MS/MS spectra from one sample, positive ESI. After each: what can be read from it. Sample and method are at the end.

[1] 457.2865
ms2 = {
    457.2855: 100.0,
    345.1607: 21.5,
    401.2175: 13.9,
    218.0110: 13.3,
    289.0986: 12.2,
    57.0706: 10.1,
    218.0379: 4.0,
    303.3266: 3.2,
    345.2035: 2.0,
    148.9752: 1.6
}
Tentative composition C28H42O3P+. This scan alone may not settle the call. Retention 387 s.

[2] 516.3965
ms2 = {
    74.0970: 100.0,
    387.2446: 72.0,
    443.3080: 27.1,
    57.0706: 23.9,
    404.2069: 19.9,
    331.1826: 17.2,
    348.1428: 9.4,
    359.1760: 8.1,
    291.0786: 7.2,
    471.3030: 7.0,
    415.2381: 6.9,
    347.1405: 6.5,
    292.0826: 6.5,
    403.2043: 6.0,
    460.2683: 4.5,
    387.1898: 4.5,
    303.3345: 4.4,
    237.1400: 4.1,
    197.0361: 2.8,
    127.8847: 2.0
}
Formula candidates: C32H55NO2P+ 0.18. Low-mass fragments fit 74.0970 C4H12N+. Retention 386 s.

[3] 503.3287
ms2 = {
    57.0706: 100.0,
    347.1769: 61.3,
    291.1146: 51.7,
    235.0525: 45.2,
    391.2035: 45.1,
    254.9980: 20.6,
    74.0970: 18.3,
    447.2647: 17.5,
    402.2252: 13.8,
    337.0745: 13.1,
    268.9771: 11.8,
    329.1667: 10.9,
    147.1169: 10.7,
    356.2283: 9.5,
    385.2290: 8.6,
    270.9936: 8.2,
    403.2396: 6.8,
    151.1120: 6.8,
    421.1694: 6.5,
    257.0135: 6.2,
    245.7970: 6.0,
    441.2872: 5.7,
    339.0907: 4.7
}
Low-mass fragments fit 151.1120 C10H15O+, 147.1169 C11H15+, 74.0970 C4H12N+. Retention 382 s.

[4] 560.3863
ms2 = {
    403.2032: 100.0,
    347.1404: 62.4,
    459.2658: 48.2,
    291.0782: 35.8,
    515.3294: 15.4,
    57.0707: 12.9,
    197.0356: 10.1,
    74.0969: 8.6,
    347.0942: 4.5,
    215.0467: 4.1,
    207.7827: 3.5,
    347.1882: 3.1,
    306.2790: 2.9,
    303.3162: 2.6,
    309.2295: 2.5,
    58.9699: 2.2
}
Precursor loses C2H7N to 515.3294. Low-mass fragments fit 74.0969 C4H12N+. Retention 386 s.

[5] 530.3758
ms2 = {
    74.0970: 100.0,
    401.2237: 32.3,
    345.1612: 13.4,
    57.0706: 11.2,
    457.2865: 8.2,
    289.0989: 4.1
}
Formula candidates: C32H53NO3P+ 0.23. Low-mass fragments fit 74.0970 C4H12N+. Retention 381 s.

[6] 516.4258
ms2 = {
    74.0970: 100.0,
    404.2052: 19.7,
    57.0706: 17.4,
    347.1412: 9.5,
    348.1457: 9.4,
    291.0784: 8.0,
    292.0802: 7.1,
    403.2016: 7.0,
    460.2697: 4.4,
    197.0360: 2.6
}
Formula candidates: C29H58NO6+ 0.09. Low-mass fragments fit 74.0970 C4H12N+. Retention 383 s.

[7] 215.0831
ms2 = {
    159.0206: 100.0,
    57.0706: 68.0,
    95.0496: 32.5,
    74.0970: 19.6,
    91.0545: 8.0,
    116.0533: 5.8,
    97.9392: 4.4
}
Likely formula C10H15O3P ([M+H]+, ion C10H16O3P+). Confidence 0.83. Retention 382 s.
Chance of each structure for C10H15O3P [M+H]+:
- tert-butyl(phenoxy)phosphinic acid, CC(C)(C)P(=O)(O)Oc1ccccc1 8%
- (2-tert-butylphenyl) dihydrogen phosphite, CC(C)(C)c1ccccc1OP(O)O 4%
- none of these 88%
Fragment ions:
- m/z 57.0706 C4H9+ loss of C6H7O3P
- m/z 91.0545 C7H7+ loss of C3H9O3P
- m/z 159.0206 C6H8O3P+ loss of C4H8

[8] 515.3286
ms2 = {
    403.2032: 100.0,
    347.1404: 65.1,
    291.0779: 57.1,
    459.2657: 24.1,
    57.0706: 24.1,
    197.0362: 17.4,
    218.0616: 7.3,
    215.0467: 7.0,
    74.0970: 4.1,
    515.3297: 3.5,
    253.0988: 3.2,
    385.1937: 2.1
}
Likely formula C31H47O4P ([M+H]+, ion C31H48O4P+). Confidence 0.81. Retention 385 s.
Fragment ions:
- m/z 57.0706 C4H9+
- m/z 197.0362 C9H10O3P+
- m/z 215.0467 C9H12O4P+
- m/z 291.0779 C15H16O4P+
- m/z 347.1404 C19H24O4P+ loss of C12H24
- m/z 403.2032 C23H32O4P+ loss of C8H16
- m/z 459.2657 C27H40O4P+ loss of C4H8
- m/z 515.3297 C31H48O4P+ precursor

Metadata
Organisms in the study include: Botrytis cinerea, Bacillus subtilis
Acquired on: Q Exactive HF
Method: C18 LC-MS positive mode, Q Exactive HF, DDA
Title: Botrytis-Bacillus - Interaction
Tags: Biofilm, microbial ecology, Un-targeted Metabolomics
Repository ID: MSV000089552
